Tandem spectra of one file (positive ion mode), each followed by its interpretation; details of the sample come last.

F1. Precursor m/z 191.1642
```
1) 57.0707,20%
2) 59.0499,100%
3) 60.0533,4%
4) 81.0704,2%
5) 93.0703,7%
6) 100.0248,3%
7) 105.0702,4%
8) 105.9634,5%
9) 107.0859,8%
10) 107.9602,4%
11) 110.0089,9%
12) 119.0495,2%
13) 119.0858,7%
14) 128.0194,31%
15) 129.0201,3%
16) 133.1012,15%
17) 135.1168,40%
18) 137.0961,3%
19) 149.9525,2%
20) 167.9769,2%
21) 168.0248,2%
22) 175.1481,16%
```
Ion C10H23O3+, likely [M+H]+ of C10H22O3; structure open. Class: Organooxygen compounds. (p = 0.86). Retention 3.7 min.
Chance of each structure for C10H22O3 [M+H]+: 17% 1-(1-butoxypropan-2-yloxy)propan-2-ol, CCCCOCC(C)OCC(C)O; 83% other
Peak assignments: m/z 57.0707 C4H9+; m/z 59.0499 C3H7O+; m/z 93.0703 C7H9+ (C3H14O3 lost); m/z 107.0859 C8H11+ (C2H12O3 lost)

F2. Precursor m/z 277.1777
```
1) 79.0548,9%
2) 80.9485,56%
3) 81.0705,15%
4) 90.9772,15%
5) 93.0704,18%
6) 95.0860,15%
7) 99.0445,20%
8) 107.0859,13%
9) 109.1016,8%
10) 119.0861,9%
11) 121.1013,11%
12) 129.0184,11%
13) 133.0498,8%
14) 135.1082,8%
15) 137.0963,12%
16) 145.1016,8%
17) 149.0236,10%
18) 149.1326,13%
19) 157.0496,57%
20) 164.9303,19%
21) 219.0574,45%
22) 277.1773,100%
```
By mass alone: 149.1326 C11H17+, 137.0963 C9H13O+, 133.0498 C5H9O4+, 121.1013 C9H13+, 109.1016 C8H13+, 107.0859 C8H11+, 99.0445 C5H7O2+, 95.0860 C7H11+, 93.0704 C7H9+, 81.0705 C6H9+, 79.0548 C6H7+. No formula scored well. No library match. Retention 3.7 min.

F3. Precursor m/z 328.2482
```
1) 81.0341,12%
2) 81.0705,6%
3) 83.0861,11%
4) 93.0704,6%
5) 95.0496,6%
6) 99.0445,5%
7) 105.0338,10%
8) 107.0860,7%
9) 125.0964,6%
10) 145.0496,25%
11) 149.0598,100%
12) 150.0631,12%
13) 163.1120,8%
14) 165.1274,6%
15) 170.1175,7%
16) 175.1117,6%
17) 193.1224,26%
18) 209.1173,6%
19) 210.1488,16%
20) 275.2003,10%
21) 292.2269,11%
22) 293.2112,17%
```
Tentative composition C18H34NO4+. (p = 0.78). Retention 3.7 min.
Peak assignments: m/z 81.0341 C5H5O+; m/z 81.0705 C6H9+; m/z 83.0861 C6H11+; m/z 93.0704 C7H9+; m/z 95.0496 C6H7O+; m/z 99.0445 C5H7O2+; m/z 105.0338 C7H5O+; m/z 107.0860 C8H11+; m/z 125.0964 C8H13O+; m/z 145.0496 C6H9O4+; m/z 149.0598 C9H9O2+; m/z 163.1120 C11H15O+; m/z 165.1274 C11H17O+; m/z 170.1175 C9H16NO2+; m/z 175.1117 C12H15O+; m/z 210.1488 C12H20NO2+; m/z 292.2269 C18H30NO2+ (2 H2O lost); m/z 293.2112 C18H29O3+ (H2O + NH3 lost)

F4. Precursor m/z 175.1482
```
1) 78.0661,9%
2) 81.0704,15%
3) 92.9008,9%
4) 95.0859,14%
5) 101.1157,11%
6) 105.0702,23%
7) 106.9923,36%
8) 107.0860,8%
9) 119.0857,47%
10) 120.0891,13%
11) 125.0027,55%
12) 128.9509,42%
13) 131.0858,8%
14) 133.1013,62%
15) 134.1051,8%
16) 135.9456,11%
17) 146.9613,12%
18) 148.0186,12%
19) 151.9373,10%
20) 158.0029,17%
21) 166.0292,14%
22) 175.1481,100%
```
Mass differences fit C3H6 to 133.1013, C4H8 to 119.0857, C5H8 to 107.0860. By mass alone: 133.1013 C10H13+, 131.0858 C10H11+, 119.0857 C9H11+, 107.0860 C8H11+, 105.0702 C8H9+, 95.0859 C7H11+, 81.0704 C6H9+. No formula scored well. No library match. Retention 3.7 min.

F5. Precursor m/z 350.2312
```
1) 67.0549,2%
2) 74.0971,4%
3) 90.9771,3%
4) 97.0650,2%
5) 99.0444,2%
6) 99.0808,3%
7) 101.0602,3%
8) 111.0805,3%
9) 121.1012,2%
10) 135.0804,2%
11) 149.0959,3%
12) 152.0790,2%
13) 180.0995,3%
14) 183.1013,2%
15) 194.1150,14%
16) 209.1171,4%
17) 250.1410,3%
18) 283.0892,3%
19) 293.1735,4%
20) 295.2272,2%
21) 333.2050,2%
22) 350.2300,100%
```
Tentative composition C18H33NNaO4+. This scan alone may not settle the call. (p = 0.88). Retention 3.7 min.
Peak assignments: m/z 67.0549 C5H7+; m/z 74.0971 C4H12N+; m/z 97.0650 C6H9O+; m/z 99.0444 C5H7O2+; m/z 99.0808 C6H11O+; m/z 101.0602 C5H9O2+; m/z 111.0805 C7H11O+; m/z 121.1012 C9H13+; m/z 135.0804 C9H11O+; m/z 149.0959 C10H13O+; m/z 180.0995 C8H15NNaO2+; m/z 183.1013 C10H15O3+; m/z 194.1150 C9H17NNaO2+; m/z 209.1171 C12H17O3+; m/z 293.1735 C15H26NaO4+ (C3H7N lost); m/z 295.2272 C18H31O3+ (H2NNaO lost); m/z 333.2050 C18H30NaO4+ (NH3 lost); m/z 350.2300 C18H33NNaO4+ precursor

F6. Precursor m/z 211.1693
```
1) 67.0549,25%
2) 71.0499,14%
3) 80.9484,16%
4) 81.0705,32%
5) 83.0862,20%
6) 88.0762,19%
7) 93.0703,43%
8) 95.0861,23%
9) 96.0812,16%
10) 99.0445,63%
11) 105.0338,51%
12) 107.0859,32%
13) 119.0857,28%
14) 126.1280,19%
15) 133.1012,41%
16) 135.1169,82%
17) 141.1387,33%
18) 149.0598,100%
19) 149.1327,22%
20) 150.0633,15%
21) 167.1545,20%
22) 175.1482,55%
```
Ion C13H23O2+, likely [M+H]+ of C13H22O2; structure open. (p = 0.95). Retention 3.7 min.
Peak assignments: m/z 67.0549 C5H7+; m/z 71.0499 C4H7O+; m/z 81.0705 C6H9+; m/z 83.0862 C6H11+; m/z 93.0703 C7H9+; m/z 95.0861 C7H11+; m/z 99.0445 C5H7O2+; m/z 107.0859 C8H11+; m/z 133.1012 C10H13+ (C3H10O2 lost); m/z 135.1169 C10H15+ (C3H8O2 lost); m/z 149.1327 C11H17+ (C2H6O2 lost); m/z 175.1482 C13H19+ (2 H2O lost)

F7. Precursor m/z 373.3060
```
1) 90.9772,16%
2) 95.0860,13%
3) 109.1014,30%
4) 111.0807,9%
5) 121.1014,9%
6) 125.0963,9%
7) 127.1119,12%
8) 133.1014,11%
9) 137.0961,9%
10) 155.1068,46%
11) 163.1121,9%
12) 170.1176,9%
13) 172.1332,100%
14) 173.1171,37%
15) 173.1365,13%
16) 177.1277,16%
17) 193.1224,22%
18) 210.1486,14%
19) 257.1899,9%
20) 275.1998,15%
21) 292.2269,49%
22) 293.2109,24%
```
By mass alone: 172.1332 C9H18NO2+, 170.1176 C9H16NO2+, 163.1121 C11H15O+, 155.1068 C9H15O2+, 137.0961 C9H13O+, 133.1014 C10H13+, 127.1119 C8H15O+, 125.0963 C8H13O+, 121.1014 C9H13+, 111.0807 C7H11O+, 109.1014 C8H13+, 95.0860 C7H11+. No formula scored well. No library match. Retention 3.7 min.

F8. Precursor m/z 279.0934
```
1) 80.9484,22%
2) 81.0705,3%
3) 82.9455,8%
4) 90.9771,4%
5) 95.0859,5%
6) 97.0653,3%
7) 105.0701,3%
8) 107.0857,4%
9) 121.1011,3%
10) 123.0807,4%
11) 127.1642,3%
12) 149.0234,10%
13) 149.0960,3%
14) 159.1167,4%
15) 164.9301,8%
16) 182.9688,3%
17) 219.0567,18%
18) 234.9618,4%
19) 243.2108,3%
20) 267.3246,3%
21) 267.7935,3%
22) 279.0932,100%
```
Composition C18H16OP+; not identified further. This scan alone may not settle the call. Retention 3.7 min.

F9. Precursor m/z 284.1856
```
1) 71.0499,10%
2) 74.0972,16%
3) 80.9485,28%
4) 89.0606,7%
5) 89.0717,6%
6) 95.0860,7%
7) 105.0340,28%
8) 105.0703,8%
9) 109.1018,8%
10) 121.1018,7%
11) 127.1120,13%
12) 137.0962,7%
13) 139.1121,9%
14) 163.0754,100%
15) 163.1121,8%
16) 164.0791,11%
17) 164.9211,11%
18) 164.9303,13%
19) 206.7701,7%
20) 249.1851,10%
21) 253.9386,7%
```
Ion C15H26NO4+, likely [M+NH4]+ of C15H22O4; structure open. Some main peaks are unassigned, so the spectrum may be mixed. Retention 3.7 min.

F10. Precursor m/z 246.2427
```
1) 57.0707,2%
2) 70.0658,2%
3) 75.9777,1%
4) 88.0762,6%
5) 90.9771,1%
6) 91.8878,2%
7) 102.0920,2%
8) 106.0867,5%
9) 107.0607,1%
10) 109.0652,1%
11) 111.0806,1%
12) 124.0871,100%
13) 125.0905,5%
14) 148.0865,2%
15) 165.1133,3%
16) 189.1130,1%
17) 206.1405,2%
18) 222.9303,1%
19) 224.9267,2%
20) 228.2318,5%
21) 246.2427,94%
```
Composition C14H32NO2+; not identified further. Retention 3.7 min.

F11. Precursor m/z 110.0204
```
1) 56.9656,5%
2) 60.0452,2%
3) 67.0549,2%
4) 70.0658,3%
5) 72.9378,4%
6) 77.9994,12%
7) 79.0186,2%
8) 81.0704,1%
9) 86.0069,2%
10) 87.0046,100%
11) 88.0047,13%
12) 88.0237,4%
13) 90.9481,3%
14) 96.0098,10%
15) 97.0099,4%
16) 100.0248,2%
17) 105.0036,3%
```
Probably not a sample metabolite as such: magnesium adduct ion, MgC2H4N3O+. This scan alone may not settle the call. (p = 0.89). Retention 3.8 min.

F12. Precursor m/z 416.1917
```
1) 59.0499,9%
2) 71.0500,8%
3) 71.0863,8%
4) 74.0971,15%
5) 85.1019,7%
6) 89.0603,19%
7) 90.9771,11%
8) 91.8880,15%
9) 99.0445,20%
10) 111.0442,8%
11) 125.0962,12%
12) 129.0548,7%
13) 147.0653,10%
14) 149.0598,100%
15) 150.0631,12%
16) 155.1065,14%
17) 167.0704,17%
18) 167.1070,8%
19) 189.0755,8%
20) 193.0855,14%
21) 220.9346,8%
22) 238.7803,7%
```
Ion C19H30NO9+, likely [M+NH4]+ of C19H26O9; structure open. This scan alone may not settle the call. (p = 0.88). Retention 3.8 min.
Peak assignments: m/z 59.0499 C3H7O+; m/z 71.0500 C4H7O+; m/z 71.0863 C5H11+; m/z 85.1019 C6H13+; m/z 89.0603 C4H9O2+; m/z 99.0445 C5H7O2+; m/z 111.0442 C6H7O2+; m/z 125.0962 C8H13O+; m/z 129.0548 C6H9O3+; m/z 147.0653 C6H11O4+; m/z 149.0598 C9H9O2+; m/z 155.1065 C9H15O2+; m/z 167.0704 C9H11O3+; m/z 167.1070 C10H15O2+; m/z 189.0755 C8H13O5+; m/z 193.0855 C11H13O3+

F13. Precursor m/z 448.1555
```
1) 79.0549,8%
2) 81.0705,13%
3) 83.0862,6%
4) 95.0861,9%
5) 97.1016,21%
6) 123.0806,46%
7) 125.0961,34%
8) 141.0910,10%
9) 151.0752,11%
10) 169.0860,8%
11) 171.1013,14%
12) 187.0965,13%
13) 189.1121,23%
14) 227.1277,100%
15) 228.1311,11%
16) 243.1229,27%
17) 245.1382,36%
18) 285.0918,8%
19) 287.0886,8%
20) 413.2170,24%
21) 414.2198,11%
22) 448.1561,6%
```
By mass alone: 141.0910 C8H13O2+, 125.0961 C8H13O+, 123.0806 C8H11O+, 97.1016 C7H13+, 95.0861 C7H11+, 83.0862 C6H11+, 81.0705 C6H9+, 79.0549 C6H7+. No formula scored well. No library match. Retention 3.8 min.

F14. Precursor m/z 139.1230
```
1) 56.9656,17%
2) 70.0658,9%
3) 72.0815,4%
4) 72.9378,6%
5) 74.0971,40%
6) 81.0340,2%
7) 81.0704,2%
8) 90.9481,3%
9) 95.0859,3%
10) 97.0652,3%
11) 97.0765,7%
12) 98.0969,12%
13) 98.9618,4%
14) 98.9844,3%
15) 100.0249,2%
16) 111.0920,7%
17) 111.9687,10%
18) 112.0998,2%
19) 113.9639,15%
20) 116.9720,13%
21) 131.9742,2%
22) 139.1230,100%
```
Composition C8H15N2+; not identified further. This scan alone may not settle the call. (p = 0.97). Retention 3.8 min.
Chance of each structure for C8H14N2 [M+H]+: 28% 3-(diethylamino)but-2-enenitrile, CCN(CC)C(C)=CC#N; 72% other
Peak assignments: m/z 70.0658 C4H8N+ (C4H7N lost); m/z 72.0815 C4H10N+ (C4H5N lost); m/z 74.0971 C4H12N+ (C4H3N lost); m/z 81.0704 C6H9+ (C2H6N2 lost); m/z 95.0859 C7H11+ (CH4N2 lost); m/z 97.0765 C5H9N2+ (C3H6 lost); m/z 98.0969 C6H12N+ (C2H3N lost); m/z 111.0920 C6H11N2+ (C2H4 lost); m/z 139.1230 C8H15N2+ precursor

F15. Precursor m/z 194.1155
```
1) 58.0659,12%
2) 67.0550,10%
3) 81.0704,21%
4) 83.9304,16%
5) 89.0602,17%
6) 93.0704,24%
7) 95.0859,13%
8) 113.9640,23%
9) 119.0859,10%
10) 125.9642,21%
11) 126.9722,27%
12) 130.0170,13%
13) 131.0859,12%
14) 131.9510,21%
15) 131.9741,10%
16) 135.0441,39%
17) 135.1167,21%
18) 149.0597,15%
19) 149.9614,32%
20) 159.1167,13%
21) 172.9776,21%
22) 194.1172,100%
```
Likely inorganic or metal-containing ion. This scan alone may not settle the call. (p = 0.78). Retention 3.8 min.

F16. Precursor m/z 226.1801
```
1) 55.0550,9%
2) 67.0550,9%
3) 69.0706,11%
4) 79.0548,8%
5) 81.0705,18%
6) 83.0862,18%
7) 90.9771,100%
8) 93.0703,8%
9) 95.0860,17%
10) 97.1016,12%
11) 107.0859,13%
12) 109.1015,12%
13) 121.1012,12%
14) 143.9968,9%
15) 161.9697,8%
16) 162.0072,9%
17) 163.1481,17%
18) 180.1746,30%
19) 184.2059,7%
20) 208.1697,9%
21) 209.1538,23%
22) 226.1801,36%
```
Tentative composition C13H24NO2+. (p = 0.88). Retention 3.8 min.
Peak assignments: m/z 55.0550 C4H7+; m/z 67.0550 C5H7+; m/z 69.0706 C5H9+; m/z 79.0548 C6H7+; m/z 81.0705 C6H9+; m/z 83.0862 C6H11+; m/z 93.0703 C7H9+; m/z 95.0860 C7H11+; m/z 97.1016 C7H13+; m/z 107.0859 C8H11+; m/z 109.1015 C8H13+; m/z 121.1012 C9H13+; m/z 163.1481 C12H19+ (CH5NO2 lost); m/z 180.1746 C12H22N+ (CH2O2 lost); m/z 208.1697 C13H22NO+ (H2O lost); m/z 209.1538 C13H21O2+ (NH3 lost); m/z 226.1801 C13H24NO2+ precursor

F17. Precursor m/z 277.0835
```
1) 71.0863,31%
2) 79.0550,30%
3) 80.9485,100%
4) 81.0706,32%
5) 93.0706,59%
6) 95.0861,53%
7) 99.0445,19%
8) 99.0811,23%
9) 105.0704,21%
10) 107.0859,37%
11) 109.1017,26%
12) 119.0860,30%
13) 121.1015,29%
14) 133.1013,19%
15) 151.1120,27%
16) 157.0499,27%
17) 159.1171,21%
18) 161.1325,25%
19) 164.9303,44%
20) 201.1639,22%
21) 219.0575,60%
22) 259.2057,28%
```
Tentative composition C13H18KO4+. This ion alone may not settle the call. (p = 0.66). Retention 3.8 min.
Peak assignments: m/z 71.0863 C5H11+; m/z 79.0550 C6H7+; m/z 81.0706 C6H9+; m/z 93.0706 C7H9+; m/z 95.0861 C7H11+; m/z 99.0445 C5H7O2+; m/z 99.0811 C6H11O+; m/z 105.0704 C8H9+; m/z 107.0859 C8H11+; m/z 109.1017 C8H13+; m/z 119.0860 C9H11+; m/z 121.1015 C9H13+; m/z 133.1013 C10H13+; m/z 151.1120 C10H15O+; m/z 157.0499 C7H9O4+; m/z 159.1171 C12H15+

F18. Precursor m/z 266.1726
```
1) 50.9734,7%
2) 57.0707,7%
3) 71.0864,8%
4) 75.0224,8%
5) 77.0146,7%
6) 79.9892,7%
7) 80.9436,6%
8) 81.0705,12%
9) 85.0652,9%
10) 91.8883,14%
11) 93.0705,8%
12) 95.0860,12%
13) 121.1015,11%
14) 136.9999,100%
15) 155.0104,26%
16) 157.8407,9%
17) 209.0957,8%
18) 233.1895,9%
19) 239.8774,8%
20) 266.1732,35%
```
Composition C13H25NNaO3+; not identified further. This ion alone may not settle the call. Retention 3.8 min.

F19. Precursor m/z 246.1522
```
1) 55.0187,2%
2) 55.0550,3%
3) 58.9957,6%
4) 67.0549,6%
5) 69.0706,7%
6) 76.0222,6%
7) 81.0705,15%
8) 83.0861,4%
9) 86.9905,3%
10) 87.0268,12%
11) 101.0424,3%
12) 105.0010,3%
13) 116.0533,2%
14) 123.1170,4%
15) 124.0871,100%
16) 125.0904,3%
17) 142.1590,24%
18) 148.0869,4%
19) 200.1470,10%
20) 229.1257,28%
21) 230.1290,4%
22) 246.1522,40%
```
Composition C12H24NO2S+; not identified further. Retention 3.9 min.

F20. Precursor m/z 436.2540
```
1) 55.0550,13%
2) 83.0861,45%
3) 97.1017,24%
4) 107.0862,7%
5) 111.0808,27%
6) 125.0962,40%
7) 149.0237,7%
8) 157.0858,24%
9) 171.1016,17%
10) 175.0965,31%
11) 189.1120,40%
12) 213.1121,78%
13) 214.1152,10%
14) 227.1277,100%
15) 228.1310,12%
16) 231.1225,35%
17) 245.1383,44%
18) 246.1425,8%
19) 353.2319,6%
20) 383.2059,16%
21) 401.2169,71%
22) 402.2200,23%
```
Tentative composition C20H38NO9+. Retention 3.9 min.
Peak assignments: m/z 55.0550 C4H7+; m/z 83.0861 C6H11+; m/z 97.1017 C7H13+; m/z 107.0862 C8H11+; m/z 111.0808 C7H11O+; m/z 125.0962 C8H13O+; m/z 149.0237 C8H5O3+; m/z 157.0858 C8H13O3+; m/z 171.1016 C9H15O3+; m/z 175.0965 C8H15O4+; m/z 189.1120 C9H17O4+; m/z 213.1121 C11H17O4+; m/z 227.1277 C12H19O4+; m/z 231.1225 C11H19O5+; m/z 245.1383 C12H21O5+; m/z 401.2169 C20H33O8+ (H2O + NH3 lost)

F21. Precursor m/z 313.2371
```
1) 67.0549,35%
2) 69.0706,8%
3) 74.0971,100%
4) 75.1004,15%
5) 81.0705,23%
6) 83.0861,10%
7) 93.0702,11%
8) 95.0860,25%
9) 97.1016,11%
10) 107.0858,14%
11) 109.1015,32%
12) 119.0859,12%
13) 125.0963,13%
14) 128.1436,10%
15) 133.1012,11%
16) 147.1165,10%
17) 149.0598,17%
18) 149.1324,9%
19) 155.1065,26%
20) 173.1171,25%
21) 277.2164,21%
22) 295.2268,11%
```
Ion C18H33O4+, likely [M+H]+ of C18H32O4; structure open. (p = 0.79). Retention 3.9 min.
Peak assignments: m/z 67.0549 C5H7+; m/z 69.0706 C5H9+; m/z 81.0705 C6H9+; m/z 83.0861 C6H11+; m/z 93.0702 C7H9+; m/z 95.0860 C7H11+; m/z 97.1016 C7H13+; m/z 107.0858 C8H11+; m/z 109.1015 C8H13+; m/z 119.0859 C9H11+; m/z 125.0963 C8H13O+; m/z 133.1012 C10H13+; m/z 147.1165 C11H15+; m/z 149.0598 C9H9O2+; m/z 149.1324 C11H17+; m/z 155.1065 C9H15O2+; m/z 173.1171 C9H17O3+; m/z 277.2164 C18H29O2+ (2 H2O lost); m/z 295.2268 C18H31O3+ (H2O lost)

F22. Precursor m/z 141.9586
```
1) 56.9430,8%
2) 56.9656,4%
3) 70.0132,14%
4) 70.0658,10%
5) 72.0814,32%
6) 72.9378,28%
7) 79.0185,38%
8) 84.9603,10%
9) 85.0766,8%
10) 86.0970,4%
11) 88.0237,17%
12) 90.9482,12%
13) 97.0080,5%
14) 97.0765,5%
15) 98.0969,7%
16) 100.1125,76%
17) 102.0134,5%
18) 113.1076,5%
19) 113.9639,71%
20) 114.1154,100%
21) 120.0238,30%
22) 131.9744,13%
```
Probably not a sample metabolite as such: iron adduct ion, FeC3H4NO2+. This scan alone may not settle the call. (p = 0.95). Retention 3.9 min.

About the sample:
Organism: Homo sapiens
Instrument: Q Exactive
Study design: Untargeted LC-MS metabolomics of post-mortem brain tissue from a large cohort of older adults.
Run details: material: brain tissue
Study: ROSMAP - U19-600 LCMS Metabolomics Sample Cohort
Keywords: brain
